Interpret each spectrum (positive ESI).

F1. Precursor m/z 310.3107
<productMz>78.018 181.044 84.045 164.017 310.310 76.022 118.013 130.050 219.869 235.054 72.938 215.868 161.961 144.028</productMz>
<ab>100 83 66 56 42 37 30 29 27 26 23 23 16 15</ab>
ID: Ion formula probably C20H40NO+. This spectrum alone may not be enough to confirm it. Some main peaks are unassigned, so the spectrum may be mixed. The spectrum may be mixed. Elutes at 2.1 min. CE 40.

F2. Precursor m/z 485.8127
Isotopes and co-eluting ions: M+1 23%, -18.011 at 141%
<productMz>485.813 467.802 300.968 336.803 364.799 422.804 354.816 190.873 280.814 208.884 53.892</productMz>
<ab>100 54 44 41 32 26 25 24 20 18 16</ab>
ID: Likely inorganic or metal-containing ion. Elutes at 2.1 min. CE 40.

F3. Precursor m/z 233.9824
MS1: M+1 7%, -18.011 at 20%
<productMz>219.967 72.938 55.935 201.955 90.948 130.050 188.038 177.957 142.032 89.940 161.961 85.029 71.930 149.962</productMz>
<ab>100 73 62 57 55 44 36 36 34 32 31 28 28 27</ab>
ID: Likely inorganic or metal-containing ion. Elutes at 2.1 min. CE 40.

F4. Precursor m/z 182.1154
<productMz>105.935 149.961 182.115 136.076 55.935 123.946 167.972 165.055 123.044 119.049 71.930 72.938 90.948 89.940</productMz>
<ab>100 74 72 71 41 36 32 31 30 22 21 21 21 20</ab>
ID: Ion formula C8H17NNaO2+; adduct and structure open. This ion alone may not settle the call. Some main peaks are unassigned, so the spectrum may be mixed. The spectrum may be mixed. Elutes at 2.1 min. CE 40.

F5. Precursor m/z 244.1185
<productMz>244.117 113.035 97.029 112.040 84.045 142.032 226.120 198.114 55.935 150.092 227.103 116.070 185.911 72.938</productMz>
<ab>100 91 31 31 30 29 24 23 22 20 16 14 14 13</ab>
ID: Ion formula probably C11H18NO5+. This ion alone may not settle the call. The spectrum may be mixed. Elutes at 2.1 min. CE 40.

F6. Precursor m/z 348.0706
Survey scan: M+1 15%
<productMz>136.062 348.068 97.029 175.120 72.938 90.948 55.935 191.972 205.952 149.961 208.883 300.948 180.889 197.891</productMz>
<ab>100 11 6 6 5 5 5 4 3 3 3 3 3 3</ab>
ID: Tentatively adenosine 5'-monophosphate, Nc1ncnc2c1ncn2C1OC(COP(=O)(O)O)C(O)C1O or a related isomer (C10H14N5O7P, [M+H]+). Elutes at 2.1 min. CE 40.
Fragment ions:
  97.029: C5H5O2+
  348.068: precursor
Ranked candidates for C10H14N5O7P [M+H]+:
  adenosine 5'-monophosphate, Nc1ncnc2c1ncn2C1OC(COP(=O)(O)O)C(O)C1O 0.27
  2'-Adenylic acid, Nc1ncnc2c1ncn2C1OC(CO)C(O)C1OP(=O)(O)O 0.16
  3'-AMP, Nc1ncnc2c1ncn2C1OC(CO)C(OP(=O)(O)O)C1O 0.16
  Alpha-adenosine monophosphate, Nc1ncnc2ncn(C3OC(COP(=O)(O)O)C(O)C3O)c12 0.05
  not listed 0.36

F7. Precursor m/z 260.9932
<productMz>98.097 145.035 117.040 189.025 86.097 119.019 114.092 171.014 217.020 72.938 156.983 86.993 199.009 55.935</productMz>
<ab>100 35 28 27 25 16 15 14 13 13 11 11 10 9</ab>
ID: Formula: undetermined. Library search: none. The spectrum may be mixed. Elutes at 2.1 min. CE 40.

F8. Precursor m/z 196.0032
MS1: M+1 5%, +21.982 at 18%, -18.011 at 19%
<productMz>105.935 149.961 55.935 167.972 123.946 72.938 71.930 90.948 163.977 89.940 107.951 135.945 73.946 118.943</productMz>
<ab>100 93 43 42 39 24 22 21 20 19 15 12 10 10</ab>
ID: Likely inorganic or metal-containing ion. Elutes at 2.1 min. CE 40.

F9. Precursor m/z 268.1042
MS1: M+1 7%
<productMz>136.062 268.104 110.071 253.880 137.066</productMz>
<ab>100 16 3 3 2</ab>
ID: Likely Adenosine, Nc1ncnc2c1ncn2C1OC(CO)C(O)C1O or a close isomer (C10H13N5O4, [M+H]+). Elutes at 2.1 min. CE 40.
Fragment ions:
  136.062: C5H6N5+
  268.104: precursor
Ranked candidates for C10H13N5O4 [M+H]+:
  Adenosine, Nc1ncnc2c1ncn2C1OC(CO)C(O)C1O 0.45
  not listed 0.55

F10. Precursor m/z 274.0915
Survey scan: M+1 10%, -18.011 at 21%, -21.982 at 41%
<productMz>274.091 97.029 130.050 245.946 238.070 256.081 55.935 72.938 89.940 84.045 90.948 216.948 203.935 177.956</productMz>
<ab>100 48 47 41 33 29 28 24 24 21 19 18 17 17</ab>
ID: Neutral losses: H2O to 256.081, 2 H2O to 238.070. Low-mass fragments fit 130.050 C5H8NO3+, 97.029 C5H5O2+, 84.045 C4H6NO+. Often a marker: 84.045 (glutamate or glutamine fragment); isomers are possible. Formula: undetermined. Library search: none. Elutes at 2.1 min. CE 40.

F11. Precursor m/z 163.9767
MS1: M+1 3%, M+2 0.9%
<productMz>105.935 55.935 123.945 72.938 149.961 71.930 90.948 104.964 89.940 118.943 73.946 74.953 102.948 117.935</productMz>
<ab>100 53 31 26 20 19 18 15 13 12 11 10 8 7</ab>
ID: Likely inorganic or metal-containing ion. Elutes at 2.1 min. CE 40.

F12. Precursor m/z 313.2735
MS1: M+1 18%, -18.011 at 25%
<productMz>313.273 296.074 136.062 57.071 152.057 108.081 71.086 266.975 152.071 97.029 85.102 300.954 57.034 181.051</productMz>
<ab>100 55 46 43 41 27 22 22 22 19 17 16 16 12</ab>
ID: Low-mass fragments fit 108.081 C7H10N+, 97.029 C5H5O2+, 85.102 C6H13+, 71.086 C5H11+, 57.071 C4H9+. Formula: undetermined. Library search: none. Elutes at 2.1 min. CE 40.

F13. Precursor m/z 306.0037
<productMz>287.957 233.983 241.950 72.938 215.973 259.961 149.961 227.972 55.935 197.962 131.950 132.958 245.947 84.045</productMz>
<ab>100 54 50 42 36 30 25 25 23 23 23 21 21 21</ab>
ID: Likely inorganic or metal-containing ion. The spectrum may be mixed. Elutes at 2.1 min. CE 40.

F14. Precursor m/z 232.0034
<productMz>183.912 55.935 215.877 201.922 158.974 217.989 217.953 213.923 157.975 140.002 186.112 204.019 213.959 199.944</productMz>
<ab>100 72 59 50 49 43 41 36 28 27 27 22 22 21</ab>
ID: Likely inorganic or metal-containing ion. The spectrum may be mixed. Elutes at 2.1 min. CE 40.

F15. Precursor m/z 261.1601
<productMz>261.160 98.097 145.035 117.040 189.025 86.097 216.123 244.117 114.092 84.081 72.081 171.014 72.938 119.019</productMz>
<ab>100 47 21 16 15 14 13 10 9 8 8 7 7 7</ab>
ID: Low-mass fragments fit 114.092 C6H12NO+, 98.097 C6H12N+, 86.097 C5H12N+, 84.081 C5H10N+, 72.081 C4H10N+. Often a marker: 86.097 (leucine or isoleucine immonium), 84.081 (lysine or pipecolate immonium); isomers are possible. Formula: undetermined. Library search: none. The spectrum may be mixed. Elutes at 2.1 min. CE 40.

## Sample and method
Organism or sample type: Triticum aestivum
Mass spectrometer: Thermo Q Exactive HF-X Orbitrap
Material: grain
Extract: 80% methanol
Strain: Zhoumai 22
Method: positive polarity, C18
Sample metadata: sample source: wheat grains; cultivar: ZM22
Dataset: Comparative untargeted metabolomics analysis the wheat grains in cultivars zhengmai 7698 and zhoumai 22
